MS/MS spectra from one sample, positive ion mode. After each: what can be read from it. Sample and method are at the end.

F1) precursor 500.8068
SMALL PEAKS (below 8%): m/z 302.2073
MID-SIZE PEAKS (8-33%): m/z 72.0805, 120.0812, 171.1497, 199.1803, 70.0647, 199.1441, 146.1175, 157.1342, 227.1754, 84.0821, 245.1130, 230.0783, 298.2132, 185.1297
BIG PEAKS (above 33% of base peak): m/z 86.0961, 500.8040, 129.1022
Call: Low-mass fragments fit 171.1497 C9H19N2O+, 146.1175 C7H16NO2+, 129.1022 C6H13N2O+, 120.0812 C8H10N+, 86.0961 C5H12N+, 72.0805 C4H10N+, 70.0647 C4H8N+. Observed at 412 s.

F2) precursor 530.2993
MID-SIZE PEAKS (8-33%): m/z 227.1761 [C12H23N2O2+], 72.0804 [C4H10N+], 120.0805 [C8H10N+], 326.2442 [C17H32N3O3+], 171.1500, 528.3769, 230.1584, 185.1654 [C10H21N2O+], 425.3111, 203.1391 [C9H19N2O3+], 183.1510
BIG PEAKS (above 33% of base peak): m/z 86.0963 [C5H12N+], 229.1549 [C11H21N2O3+], 127.0864 [C6H11N2O+], 70.0650 [C4H8N+], 155.0814 [C7H11N2O2+], 530.2979 [C27H40N5O6+ (precursor)], 199.1809 [C11H23N2O+]
Call: Likely formula C27H39N5O6 ([M+H]+, ion C27H40N5O6+). Confidence 0.77. Observed at 415 s.
Candidates for C27H39N5O6 [M+H]+, with the chance of each: 0.14 CCC(C)C(NC(=O)C1CCCN1C(=O)C(Cc1ccccc1)NC(=O)C1CCCN1C(=O)CN)C(=O)O; 0.14 CCC(C)C(NC(=O)C1CCCN1C(=O)CNC(=O)C1CCCN1C(=O)C(N)Cc1ccccc1)C(=O)O; 0.09 CC(C)CC(NC(=O)C1CCCN1C(=O)C(Cc1ccccc1)NC(=O)C1CCCN1C(=O)CN)C(=O)O; 0.63 something else

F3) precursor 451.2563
SMALL PEAKS (below 8%): m/z 84.0812 [C5H10N+]
MID-SIZE PEAKS (8-33%): m/z 227.1035 [C10H15N2O4+], 70.0648 [C4H8N+], 169.1339 [C9H17N2O+], 106.0499 [C3H8NO3+], 129.1013 [C6H13N2O+], 72.0808 [C4H10N+], 233.1657 [C14H21N2O+], 261.1581, 199.1065, 197.1287 [C10H17N2O2+], 219.1325, 324.1544 [C15H22N3O5+]
BIG PEAKS (above 33% of base peak): m/z 86.0962 [C5H12N+], 120.0806 [C8H10N+]
Call: Tentative composition C22H35N4O6+. Confidence 0.71. Observed at 421 s.

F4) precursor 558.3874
MID-SIZE PEAKS (8-33%): m/z 360.1913, 233.1501 [C10H21N2O4+], 326.2452, 263.1411 [C17H17N3+•], 72.0799 [C4H10N+], 332.2180 [C15H30N3O5+], 70.0654 [C4H8N+], 173.1282 [C8H17N2O2+], 427.2923, 201.1229 [C9H17N2O3+], 120.0807 [C8H10N+], 361.1935, 74.0600 [C3H8NO+], 129.1040
BIG PEAKS (above 33% of base peak): m/z 86.0964 [C5H12N+], 199.1806 [C11H23N2O+], 227.1754 [C12H23N2O2+], 558.3857 [C27H52N5O7+ (precursor)]
Call: [M+H]+ of C27H51N5O7; a weak lead is CCC(C)C(NC(=O)C(N)CC(C)C)C(=O)NC(CO)C(=O)NC(CC(C)C)C(=O)NC(CC(C)C)C(=O)O or something close to it. Confidence 0.51. Observed at 430 s.

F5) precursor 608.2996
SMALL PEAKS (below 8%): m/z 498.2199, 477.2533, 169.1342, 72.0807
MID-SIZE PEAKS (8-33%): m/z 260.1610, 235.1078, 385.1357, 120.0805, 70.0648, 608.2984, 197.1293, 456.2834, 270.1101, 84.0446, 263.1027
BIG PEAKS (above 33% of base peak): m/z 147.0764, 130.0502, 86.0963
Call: Low-mass fragments fit 169.1342 C9H17N2O+, 147.0764 C5H11N2O3+, 130.0502 C5H8NO3+, 120.0805 C8H10N+, 86.0963 C5H12N+, 84.0446 C4H6NO+, 72.0807 C4H10N+, 70.0648 C4H8N+. Observed at 438 s.

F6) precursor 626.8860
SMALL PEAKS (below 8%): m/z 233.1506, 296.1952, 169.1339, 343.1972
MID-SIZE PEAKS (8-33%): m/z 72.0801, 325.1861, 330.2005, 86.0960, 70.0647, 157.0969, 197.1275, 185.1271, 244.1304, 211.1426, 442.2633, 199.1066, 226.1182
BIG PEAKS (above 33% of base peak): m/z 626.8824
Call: Low-mass fragments fit 169.1339 C9H17N2O+, 86.0960 C5H12N+, 72.0801 C4H10N+, 70.0647 C4H8N+. Observed at 441 s.

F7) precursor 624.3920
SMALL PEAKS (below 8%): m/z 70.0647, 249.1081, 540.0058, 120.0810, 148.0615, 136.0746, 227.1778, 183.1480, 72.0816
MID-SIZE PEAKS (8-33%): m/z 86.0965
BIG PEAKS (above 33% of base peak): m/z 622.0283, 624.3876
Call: Low-mass fragments fit 86.0965 C5H12N+, 70.0647 C4H8N+. Observed at 458 s.

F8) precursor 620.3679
MID-SIZE PEAKS (8-33%): m/z 393.9694, 477.9884, 475.9943, 376.1858 [C19H26N3O5+], 413.9778, 70.0646 [C4H8N+], 331.9543, 455.9865, 129.1031 [C6H13N2O+], 289.9429, 199.1804 [C11H23N2O+]
BIG PEAKS (above 33% of base peak): m/z 120.0805 [C8H10N+], 86.0962 [C5H12N+], 620.3625 [C31H50N5O8+ (precursor)], 540.0057, 233.1644 [C14H21N2O+], 201.1225 [C9H17N2O3+]
Call: Tentative composition C31H50N5O8+. Confidence 0.56. Observed at 472 s.

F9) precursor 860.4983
SMALL PEAKS (below 8%): m/z 127.0861 [C6H11N2O+], 221.1902 [C15H25O+], 432.2087
MID-SIZE PEAKS (8-33%): m/z 369.2753, 128.0709 [C6H10NO2+], 260.1248, 191.1029, 450.2203, 86.0601 [C4H8NO+], 145.0975 [C6H13N2O2+], 173.0922 [C7H13N2O3+], 232.1308 [C10H14N7+], 114.0551 [C5H8NO2+], 411.2856
BIG PEAKS (above 33% of base peak): m/z 860.4963 [C39H70N7O14+ (precursor)], 131.0818 [C5H11N2O2+], 278.1351, 351.2644 [C20H35N2O3+]
Call: Tentative composition C39H70N7O14+. Likely class: Carboxylic acids and derivatives. Confidence 0.69. Observed at 631 s.

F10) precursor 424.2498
MID-SIZE PEAKS (8-33%): m/z 191.1024, 339.2637, 128.0704 [C6H10NO2+], 127.0864, 278.1352, 406.2347 [C19H37NO6P+ (loss of H2O)], 284.2295, 113.0708, 357.2746, 145.0961, 252.2335, 121.1008 [C9H13+], 399.2864
BIG PEAKS (above 33% of base peak): m/z 283.2271 [C17H31O3+], 131.0815, 86.0602 [C4H8NO+], 424.2458 [C19H39NO7P+ (precursor)], 114.0546 [C5H8NO2+]
Call: A weak lead: LPE 14:1, C19H38NO7P, [M+H]+. Confidence 0.66. Observed at 643 s.

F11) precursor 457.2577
SMALL PEAKS (below 8%): m/z 144.0816, 81.0698 [C6H9+], 86.0596, 421.2373, 114.0560, 109.1018 [C8H13+], 95.0850 [C7H11+], 70.0650
MID-SIZE PEAKS (8-33%): m/z 286.2453, 155.0102 [C3H8O5P+], 98.9843 [H4O4P+], 131.0815
BIG PEAKS (above 33% of base peak): m/z 285.2421 [C17H33O3+]
Call: A weak lead: LPG 14:0, C20H41O9P, [M+H]+. Confidence 0.65. Observed at 682 s.

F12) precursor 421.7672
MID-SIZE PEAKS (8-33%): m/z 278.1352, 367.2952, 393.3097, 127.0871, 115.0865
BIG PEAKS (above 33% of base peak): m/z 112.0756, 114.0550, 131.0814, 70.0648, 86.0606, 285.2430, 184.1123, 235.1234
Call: Low-mass fragments fit 131.0814 C5H11N2O2+, 127.0871 C6H11N2O+, 115.0865 C5H11N2O+, 114.0550 C5H8NO2+, 112.0756 C6H10NO+, 86.0606 C4H8NO+, 70.0648 C4H8N+. Observed at 689 s.

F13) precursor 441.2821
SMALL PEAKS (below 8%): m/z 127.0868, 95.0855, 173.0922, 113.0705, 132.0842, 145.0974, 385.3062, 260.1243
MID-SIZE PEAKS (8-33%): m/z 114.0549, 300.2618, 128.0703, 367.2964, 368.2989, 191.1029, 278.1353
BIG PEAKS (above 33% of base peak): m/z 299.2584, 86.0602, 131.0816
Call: Formula candidates: C19H41N2O9+ (69% of fragment height). Low-mass fragments fit 131.0816 C5H11N2O2+, 127.0868 C6H11N2O+, 114.0549 C5H8NO2+, 113.0705 C5H9N2O+, 95.0855 C7H11+, 86.0602 C4H8NO+. Observed at 699 s.

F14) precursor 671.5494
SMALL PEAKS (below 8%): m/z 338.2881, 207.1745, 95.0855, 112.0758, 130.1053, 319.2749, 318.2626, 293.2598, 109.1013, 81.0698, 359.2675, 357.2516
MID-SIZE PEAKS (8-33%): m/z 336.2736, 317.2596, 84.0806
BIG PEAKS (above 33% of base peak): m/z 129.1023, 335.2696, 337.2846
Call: Formula candidates: C38H76N2O5P+ (93% of fragment height). Low-mass fragments fit 129.1023 C6H13N2O+, 84.0806 C5H10N+. Observed at 790 s.

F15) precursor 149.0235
SMALL PEAKS (below 8%): m/z 93.0337 [C6H5O+ (loss of C2O2)]
MID-SIZE PEAKS (8-33%): m/z 121.0282 [C7H5O2+ (loss of CO)]
BIG PEAKS (above 33% of base peak): m/z 149.0228 [C8H5O3+ (precursor)]
Call: Tentative composition C8H5O3+. Confidence 0.81. Observed at 806 s.

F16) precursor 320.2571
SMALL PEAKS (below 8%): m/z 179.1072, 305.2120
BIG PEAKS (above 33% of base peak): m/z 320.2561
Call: The ion is C18H35NNaO2+. Another ion of the same compound would help confirm this. Observed at 820 s.

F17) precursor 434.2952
SMALL PEAKS (below 8%): m/z 133.0314 [C5H9O2S+]
MID-SIZE PEAKS (8-33%): m/z 178.0532 [C6H12NO3S+], 434.2937 [C22H44NO5S+ (precursor)], 326.2689 [C19H36NO3+], 107.0163 [C3H7O2S+], 89.0054 [C3H5OS+], 160.0424 [C6H10NO2S+], 122.0267 [C3H8NO2S+], 359.2442, 235.1231, 161.0266 [C6H9O3S+], 132.0477 [C5H10NOS+], 180.0396, 150.0587 [C5H12NO2S+]
BIG PEAKS (above 33% of base peak): m/z 179.0369 [C6H11O4S+], 196.0637 [C6H14NO4S+], 358.2411 [C19H36NO3S+ (loss of C3H8O2)], 120.0109 [C3H6NO2S+]
Call: [M+H]+ of C22H43NO5S; a weak lead is CCCCCCCCCCCCCCCC(=O)NC(CSCC(O)CO)C(=O)O or something close to it. Confidence 0.50. Observed at 820 s.
Candidates for C22H43NO5S [M+H]+, with the chance of each: 0.50 CCCCCCCCCCCCCCCC(=O)NC(CSCC(O)CO)C(=O)O; 0.09 CCCCCCCCCCCCCCCC(=O)NC(CSC(CO)CO)C(=O)O; 0.41 something else

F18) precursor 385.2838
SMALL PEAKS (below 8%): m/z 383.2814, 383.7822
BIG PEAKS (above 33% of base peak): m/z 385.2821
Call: The ion is C22H38N2NaO2+. Another ion of the same compound would help confirm this. Observed at 885 s.

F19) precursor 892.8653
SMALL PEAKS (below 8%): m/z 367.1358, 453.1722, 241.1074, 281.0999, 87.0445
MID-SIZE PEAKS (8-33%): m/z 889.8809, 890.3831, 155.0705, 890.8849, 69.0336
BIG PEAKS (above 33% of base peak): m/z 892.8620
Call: Low-mass fragments fit 155.0705 C8H11O3+, 87.0445 C4H7O2+, 69.0336 C4H5O+. Observed at 932 s.

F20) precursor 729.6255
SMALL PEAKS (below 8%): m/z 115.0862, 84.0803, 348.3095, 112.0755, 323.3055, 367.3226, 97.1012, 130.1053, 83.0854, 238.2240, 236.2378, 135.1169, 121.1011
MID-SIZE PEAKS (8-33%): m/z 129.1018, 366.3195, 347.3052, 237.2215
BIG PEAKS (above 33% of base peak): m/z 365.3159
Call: The ion at 365.3159 would be the monomer if this is a proton-bound dimer. Low-mass fragments fit 115.0862 C5H11N2O+, 84.0803 C5H10N+. Observed at 942 s.

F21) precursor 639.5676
SMALL PEAKS (below 8%): m/z 116.0892, 133.0975 [C5H13N2O2+], 352.2848 [C21H38NO3+], 366.3020
MID-SIZE PEAKS (8-33%): m/z 70.0648 [C4H8N+], 116.0706 [C5H10NO2+]
BIG PEAKS (above 33% of base peak): m/z 115.0865 [C5H11N2O+], 639.5659 [C38H75N2O5+ (precursor)]
Call: Likely formula C38H74N2O5 ([M+H]+, ion C38H75N2O5+). Confidence 1.00. Observed at 955 s.
Candidates for C38H74N2O5 [M+H]+, with the chance of each: 0.08 CCCCCCCCCCCCCCCCC(=O)OC(CCCCCCCCCCCCC)CC(=O)NC(CCCN)C(=O)O (in silico); 0.03 CCCCCCCCCCCCCCCCC(=O)OC(CCCCCCCC)CCCCCCC(=O)NC(CCCN)C(=O)O; 0.03 CC(C)CCCCCCCCCCCCCC(=O)OC(CCCCCCCCCCC(C)C)CC(=O)NC(CCCN)C(=O)O (in silico); 0.86 something else

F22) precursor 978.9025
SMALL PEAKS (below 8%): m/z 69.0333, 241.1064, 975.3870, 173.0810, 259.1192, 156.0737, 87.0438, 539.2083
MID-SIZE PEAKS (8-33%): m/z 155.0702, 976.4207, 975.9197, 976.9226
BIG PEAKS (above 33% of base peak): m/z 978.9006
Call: Low-mass fragments fit 155.0702 C8H11O3+, 87.0438 C4H7O2+, 69.0333 C4H5O+. Observed at 959 s.

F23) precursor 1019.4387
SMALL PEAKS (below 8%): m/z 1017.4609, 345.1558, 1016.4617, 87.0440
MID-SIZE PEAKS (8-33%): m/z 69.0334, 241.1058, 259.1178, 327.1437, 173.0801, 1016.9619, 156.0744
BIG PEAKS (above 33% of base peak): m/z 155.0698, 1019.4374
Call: Low-mass fragments fit 87.0440 C4H7O2+, 69.0334 C4H5O+. Observed at 974 s.

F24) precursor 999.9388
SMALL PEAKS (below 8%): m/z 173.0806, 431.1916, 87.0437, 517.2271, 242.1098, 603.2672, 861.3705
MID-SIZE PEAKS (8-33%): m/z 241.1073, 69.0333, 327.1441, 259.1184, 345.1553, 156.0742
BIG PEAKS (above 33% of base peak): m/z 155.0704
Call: Low-mass fragments fit 155.0704 C8H11O3+, 69.0333 C4H5O+. Observed at 974 s.

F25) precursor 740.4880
SMALL PEAKS (below 8%): m/z 97.1013 [C7H13+], 737.4860
MID-SIZE PEAKS (8-33%): m/z 569.4554, 599.4656 [C38H63O5+], 345.2430 [C22H33O3+], 95.0858 [C7H11+], 738.4891, 311.2591 [C19H35O3+], 600.4691, 237.2221 [C16H29O+], 91.0544 [C7H7+], 290.2210, 570.4610, 81.0699 [C6H9+], 121.1021 [C9H13+]
BIG PEAKS (above 33% of base peak): m/z 115.0866, 289.2168 [C19H29O2+], 740.4849 [C40H71NO9P+ (precursor)]
Call: Tentative composition C40H71NO9P+. Confidence 0.70. Observed at 1130 s.

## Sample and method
Organism: Vibrio coralliilyticus
Mass spectrometer: impact II
Study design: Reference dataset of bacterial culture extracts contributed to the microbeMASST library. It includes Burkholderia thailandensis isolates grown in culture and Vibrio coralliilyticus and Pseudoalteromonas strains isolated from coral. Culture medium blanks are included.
Sample metadata: extract: dried (lyophilized) material; material: bacterial culture from coral isolate
